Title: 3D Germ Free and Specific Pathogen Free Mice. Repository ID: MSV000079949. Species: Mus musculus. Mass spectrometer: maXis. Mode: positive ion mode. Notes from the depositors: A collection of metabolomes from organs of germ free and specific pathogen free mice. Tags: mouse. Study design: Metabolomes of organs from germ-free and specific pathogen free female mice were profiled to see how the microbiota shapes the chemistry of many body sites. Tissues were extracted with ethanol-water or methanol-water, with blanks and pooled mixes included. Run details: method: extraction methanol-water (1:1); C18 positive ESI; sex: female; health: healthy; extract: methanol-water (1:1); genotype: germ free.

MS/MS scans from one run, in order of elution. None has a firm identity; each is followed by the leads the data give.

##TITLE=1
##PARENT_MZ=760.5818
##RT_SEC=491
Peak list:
760.5771 / 855 "C42H83NO8P+ (precursor)",
758.5444 / 715,
635.3705 / 698,
619.5959 / 942,
613.4016 / 1030,
539.2747 / 1012,
538.3979 / 873,
537.3992 / 786,
515.1673 / 1012,
509.2109 / 751,
505.3158 / 803,
457.2383 / 855,
451.2012 / 768,
450.9606 / 873,
422.7653 / 733,
419.2168 / 786 "C20H36O7P+",
403.2662 / 715,
379.3142 / 890,
377.2304 / 715 "C22H33O5+",
371.1740 / 698,
358.7977 / 995,
336.2841 / 995,
325.1323 / 1047,
313.2742 / 1099 "C19H37O3+",
311.2614 / 873,
290.9610 / 715,
287.1454 / 820,
247.1297 / 1117,
242.2757 / 681,
187.0755 / 1396 "C12H11O2+",
186.0871 / 890,
185.0785 / 1588,
184.0751 / 10000 "C12H10NO+",
140.1174 / 960,
125.1334 / 925 "C9H17+",
85.1009 / 890 "C6H13+"
Assignment: Probably PC 34:1, C42H82NO8P, as [M+H]+. Estimated probability 0.75.

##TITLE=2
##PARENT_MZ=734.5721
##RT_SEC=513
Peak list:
734.5781 / 1388 "C40H81NO8P+ (precursor)",
732.6113 / 751,
689.3436 / 919,
673.3777 / 769,
603.4385 / 1050 "C33H64O7P+",
600.3319 / 957,
594.5742 / 1219,
591.2634 / 732,
556.9733 / 1050,
537.3850 / 826,
501.3157 / 1144,
494.3390 / 751,
455.3192 / 1069,
450.2603 / 1069 "C21H41NO7P+",
438.7811 / 1313,
422.2302 / 994 "C19H37NO7P+",
417.2859 / 957,
375.1639 / 938,
370.7300 / 751,
363.2813 / 1013,
352.1604 / 900,
321.2366 / 1295,
299.2831 / 957,
291.0900 / 788,
280.8344 / 919,
272.1907 / 919,
264.2765 / 1219,
247.8835 / 938,
237.0504 / 844,
219.0750 / 938,
218.1052 / 1050,
185.0798 / 3433,
184.0754 / 10000 "C12H10NO+",
178.9946 / 1088 "CH8O8P+",
133.0876 / 1163,
82.0733 / 713
Assignment: Tentative composition C40H81NO8P+. Estimated probability 0.69.

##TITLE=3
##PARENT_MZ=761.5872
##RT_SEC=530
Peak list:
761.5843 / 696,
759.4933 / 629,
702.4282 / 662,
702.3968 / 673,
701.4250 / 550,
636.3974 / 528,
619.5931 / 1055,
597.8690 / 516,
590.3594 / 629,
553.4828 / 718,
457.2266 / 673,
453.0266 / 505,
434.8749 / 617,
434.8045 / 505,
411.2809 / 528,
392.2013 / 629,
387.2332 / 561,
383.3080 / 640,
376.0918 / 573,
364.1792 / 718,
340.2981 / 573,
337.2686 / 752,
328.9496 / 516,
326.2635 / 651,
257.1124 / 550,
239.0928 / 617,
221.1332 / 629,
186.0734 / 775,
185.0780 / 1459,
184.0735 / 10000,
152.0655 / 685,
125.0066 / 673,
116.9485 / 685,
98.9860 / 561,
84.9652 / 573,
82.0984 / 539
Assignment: A weak lead: PC 34:1, C42H82NO8P, [M+H]+. What was isolated is the M+1 isotope of that ion. Estimated probability 0.68.

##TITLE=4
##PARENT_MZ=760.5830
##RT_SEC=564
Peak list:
760.5922 / 1261 "C42H83NO8P+ (precursor)",
758.6036 / 537,
758.4828 / 704,
757.5875 / 565,
756.9890 / 528,
692.4039 / 435,
624.4286 / 454,
596.4454 / 500,
578.8380 / 556,
559.0853 / 454,
526.1613 / 445,
510.8801 / 537,
493.1277 / 602,
387.3191 / 640,
385.2758 / 435,
367.1859 / 445 "C16H32O7P+",
345.1888 / 426,
339.1438 / 445,
324.2935 / 473,
321.0934 / 435,
308.3045 / 473,
291.1979 / 528,
282.2781 / 445 "C18H36NO+",
265.2527 / 537 "C18H33O+",
203.1430 / 575 "C14H19O+",
186.0868 / 463,
185.0783 / 2178,
184.8875 / 519,
184.0732 / 10000 "C5H15NO4P+",
184.0047 / 473,
180.2036 / 454,
164.0949 / 445,
158.0679 / 537,
146.9854 / 435,
128.8268 / 667,
72.9963 / 435
Assignment: Probably PC 34:1, C42H82NO8P, as [M+H]+. Estimated probability 0.75.

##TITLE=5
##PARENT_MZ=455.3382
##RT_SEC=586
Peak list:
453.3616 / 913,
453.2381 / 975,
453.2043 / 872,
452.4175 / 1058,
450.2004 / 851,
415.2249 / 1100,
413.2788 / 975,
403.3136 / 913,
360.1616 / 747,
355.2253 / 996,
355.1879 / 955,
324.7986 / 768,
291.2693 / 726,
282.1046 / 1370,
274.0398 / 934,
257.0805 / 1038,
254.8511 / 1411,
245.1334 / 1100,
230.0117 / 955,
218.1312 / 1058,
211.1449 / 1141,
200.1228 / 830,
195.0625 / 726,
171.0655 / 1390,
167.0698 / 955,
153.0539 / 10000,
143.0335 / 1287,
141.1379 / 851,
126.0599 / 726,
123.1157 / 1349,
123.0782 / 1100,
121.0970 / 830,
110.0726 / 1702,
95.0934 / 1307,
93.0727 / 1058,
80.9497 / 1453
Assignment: Fragments with one fitting formula: 141.1379 C8H17N2+, 121.0970 C4H13N2O2+.

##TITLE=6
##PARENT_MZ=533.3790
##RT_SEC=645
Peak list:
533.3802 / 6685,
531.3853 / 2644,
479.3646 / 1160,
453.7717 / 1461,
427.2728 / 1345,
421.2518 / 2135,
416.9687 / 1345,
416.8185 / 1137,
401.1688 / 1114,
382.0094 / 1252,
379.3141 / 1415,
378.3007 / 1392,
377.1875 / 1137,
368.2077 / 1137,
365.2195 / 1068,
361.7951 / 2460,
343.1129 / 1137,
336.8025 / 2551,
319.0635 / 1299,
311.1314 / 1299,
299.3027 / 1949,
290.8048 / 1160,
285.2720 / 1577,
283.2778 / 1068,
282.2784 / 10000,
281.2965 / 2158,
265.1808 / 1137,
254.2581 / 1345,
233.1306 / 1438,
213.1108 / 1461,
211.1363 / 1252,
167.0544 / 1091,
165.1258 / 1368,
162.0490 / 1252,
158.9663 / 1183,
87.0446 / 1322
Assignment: Fragments with one fitting formula: 87.0446 C4H7O2+.
